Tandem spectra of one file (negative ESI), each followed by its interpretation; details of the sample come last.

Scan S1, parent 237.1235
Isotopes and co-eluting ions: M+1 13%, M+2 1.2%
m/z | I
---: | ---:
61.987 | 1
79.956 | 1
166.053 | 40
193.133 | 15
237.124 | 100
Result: Tentative composition C12H17N2O3-. RT 0.6 min. Energy setting: 35.

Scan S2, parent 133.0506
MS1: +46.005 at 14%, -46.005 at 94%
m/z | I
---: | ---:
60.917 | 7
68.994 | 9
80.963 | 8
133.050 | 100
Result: Composition C5H9O4-; not identified further. A better scan would help confirm this. RT 0.5 min. Energy setting: 35.

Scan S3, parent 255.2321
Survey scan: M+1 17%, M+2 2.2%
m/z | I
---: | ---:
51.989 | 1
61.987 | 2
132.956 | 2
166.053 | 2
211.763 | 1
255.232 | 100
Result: Tentative composition C16H31O2-. RT 0.1 min. Energy setting: 35.

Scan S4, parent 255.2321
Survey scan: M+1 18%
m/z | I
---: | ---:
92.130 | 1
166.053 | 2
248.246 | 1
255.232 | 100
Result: Composition C16H31O2-; not identified further. RT 0.5 min. Energy setting: 35.

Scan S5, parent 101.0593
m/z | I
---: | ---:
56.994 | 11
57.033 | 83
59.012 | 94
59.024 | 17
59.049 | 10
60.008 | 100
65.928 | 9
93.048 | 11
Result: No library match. No confident formula. Losses from the precursor: C3H6 to 59.012. The spectrum may be mixed. RT 0.3 min. Energy setting: 35.

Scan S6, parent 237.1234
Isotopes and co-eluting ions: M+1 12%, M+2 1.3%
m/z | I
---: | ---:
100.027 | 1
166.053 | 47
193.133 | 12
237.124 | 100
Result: Tentative composition C12H17N2O3-. A better scan would help confirm this. RT 0.2 min. Energy setting: 35.

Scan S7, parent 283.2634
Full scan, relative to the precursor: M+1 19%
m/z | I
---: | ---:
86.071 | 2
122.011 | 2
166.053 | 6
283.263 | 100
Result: Composition C18H35O2-; not identified further. RT 0.3 min. Energy setting: 35.

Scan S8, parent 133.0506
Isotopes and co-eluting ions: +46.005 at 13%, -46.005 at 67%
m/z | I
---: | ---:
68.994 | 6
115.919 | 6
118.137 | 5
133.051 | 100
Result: Tentative composition C5H9O4-. RT 0.1 min. Energy setting: 35.

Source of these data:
Species: Mus musculus
Acquired on: Thermo Q Exactive Orbitrap
Preparation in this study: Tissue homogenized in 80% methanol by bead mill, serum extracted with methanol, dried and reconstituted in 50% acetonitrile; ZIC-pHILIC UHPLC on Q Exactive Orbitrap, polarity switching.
Time: embryonic day 15
Material: fetal brain
Genotype: wild type dam
Health: normal pregnancy (euglycemic)
Treatment: 13C-glucose infusion of dam for 3 hours
Project: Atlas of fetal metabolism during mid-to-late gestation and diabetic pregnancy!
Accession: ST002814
